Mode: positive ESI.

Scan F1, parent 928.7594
# top
67.055 [C5H7+] 79.055 [C6H7+] 81.070 [C6H9+] 93.070 [C7H9+] 95.086 [C7H11+]
# high
69.070 [C5H9+] 83.086 [C6H11+] 91.055 [C7H7+] 105.070 [C8H9+] 107.086 [C8H11+] 109.101 [C8H13+] 119.086 [C9H11+] 121.101 277.215 597.487 [C39H65O4+] 599.502 [C39H67O4+] 613.481
# mid
71.086 [C5H11+] 95.049 [C6H7O+] 97.102 [C7H13+] 117.070 [C9H9+] 123.117 [C9H15+] 131.086 [C10H11+] 133.101 [C10H13+] 135.117 [C10H15+] 139.111 [C9H15O+] 145.101 [C11H13+] 147.117 [C11H15+] 149.132 [C11H17+] 159.116 [C12H15+] 161.132 [C12H17+] 261.221 [C18H29O+] 337.274 [C21H37O3+] 600.507 601.516 614.486
Annotation: Best ion formula, uncertain: C57H102NO8+. tR 4.3 min.

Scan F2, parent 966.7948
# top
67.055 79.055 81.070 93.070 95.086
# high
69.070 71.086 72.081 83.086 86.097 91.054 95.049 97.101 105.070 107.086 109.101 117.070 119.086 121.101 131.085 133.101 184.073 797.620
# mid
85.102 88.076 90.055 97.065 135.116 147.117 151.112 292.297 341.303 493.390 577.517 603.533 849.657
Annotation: Small ions: 151.112 C10H15O+, 147.117 C11H15+, 133.101 C10H13+, 131.085 C10H11+, 119.086 C9H11+, 117.070 C9H9+, 109.101 C8H13+, 107.086 C8H11+, 105.070 C8H9+, 97.101 C7H13+, 97.065 C6H9O+, 95.086 C7H11+, 95.049 C6H7O+, 93.070 C7H9+, 91.054 C7H7+, 90.055 C3H8NO2+, 88.076 C4H10NO+, 86.097 C5H12N+, 85.102 C6H13+, 83.086 C6H11+, 81.070 C6H9+, 79.055 C6H7+, 72.081 C4H10N+, 71.086 C5H11+, 69.070 C5H9+, 67.055 C5H7+. Often a marker: 91.054 (benzyl or tropylium); isomers are possible. No confident formula. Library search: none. tR 4.4 min.

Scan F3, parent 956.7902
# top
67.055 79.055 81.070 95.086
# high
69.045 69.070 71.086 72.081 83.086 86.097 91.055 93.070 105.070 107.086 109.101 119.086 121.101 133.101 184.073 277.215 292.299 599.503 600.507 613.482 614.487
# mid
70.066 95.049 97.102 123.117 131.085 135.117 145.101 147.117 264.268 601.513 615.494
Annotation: Small ions: 147.117 C11H15+, 145.101 C11H13+, 135.117 C10H15+, 133.101 C10H13+, 131.085 C10H11+, 123.117 C9H15+, 119.086 C9H11+, 109.101 C8H13+, 107.086 C8H11+, 105.070 C8H9+, 97.102 C7H13+, 95.086 C7H11+, 95.049 C6H7O+, 93.070 C7H9+, 91.055 C7H7+, 86.097 C5H12N+, 83.086 C6H11+, 81.070 C6H9+, 79.055 C6H7+, 72.081 C4H10N+, 71.086 C5H11+, 70.066 C4H8N+, 69.070 C5H9+, 69.045 C3H5N2+, 67.055 C5H7+. Often a marker: 91.055 (benzyl or tropylium); isomers are possible. No confident formula. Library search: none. tR 4.3 min.

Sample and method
MS platform: Q Exactive Plus
Run type: blank
Method: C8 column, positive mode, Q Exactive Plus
Dataset: carnitine treatment, acute stage Chagas disease, liver and oesophagus, positive mode
